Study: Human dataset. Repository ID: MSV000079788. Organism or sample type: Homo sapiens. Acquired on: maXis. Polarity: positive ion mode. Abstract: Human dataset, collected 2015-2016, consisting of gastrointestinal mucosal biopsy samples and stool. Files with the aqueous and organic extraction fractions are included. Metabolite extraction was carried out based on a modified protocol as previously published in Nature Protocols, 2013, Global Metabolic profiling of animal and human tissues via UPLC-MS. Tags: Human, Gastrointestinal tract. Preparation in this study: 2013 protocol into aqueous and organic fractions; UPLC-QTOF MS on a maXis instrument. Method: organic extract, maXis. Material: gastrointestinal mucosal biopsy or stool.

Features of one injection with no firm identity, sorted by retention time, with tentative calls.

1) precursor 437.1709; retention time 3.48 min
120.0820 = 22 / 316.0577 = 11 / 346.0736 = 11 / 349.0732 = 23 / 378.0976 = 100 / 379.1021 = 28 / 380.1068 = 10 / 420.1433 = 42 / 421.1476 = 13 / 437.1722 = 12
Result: Neutral losses: NH3 to 420.1433, C3H9N to 378.0976.

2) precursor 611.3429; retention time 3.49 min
166.0865 = 8 "C9H12NO2+" / 343.1643 = 10 "C19H23N2O4+" / 344.1727 = 16 "C22H22N3O+" / 345.1800 = 82 "C19H25N2O4+" / 346.1846 = 21 / 470.2652 = 100 / 471.2672 = 32 / 486.2579 = 68 / 487.2616 = 22 / 611.3419 = 97 "precursor"
Result: C33H47N4O7+; most likely C33H46N4O7 as [M+H]+. No structure assigned. Likely class: Tetrapyrroles and derivatives. A better scan would help confirm this.
Possible structures for C33H46N4O7 [M+H]+ (probability): 5% CCC1C(C=C2NC(Cc3[nH]c(CC4NC(=O)C(C(C)O)=C4C)c(C)c3CCC(=O)O)=C(CCC(=O)O)C2C)NC(=O)C1C | 5% CC=C1C(O)NC(Cc2[nH]c(C=c3[nH]c(=C(O)C4NC(=O)C(C)C4CC)c(C)c3CCC(=O)O)c(CCC(=O)O)c2C)C1C | 90% none of these

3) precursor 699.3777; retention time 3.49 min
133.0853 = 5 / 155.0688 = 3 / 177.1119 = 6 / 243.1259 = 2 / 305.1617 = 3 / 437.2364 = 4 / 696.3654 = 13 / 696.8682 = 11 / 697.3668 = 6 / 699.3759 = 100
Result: Best ion formula, uncertain: C32H59O16+.
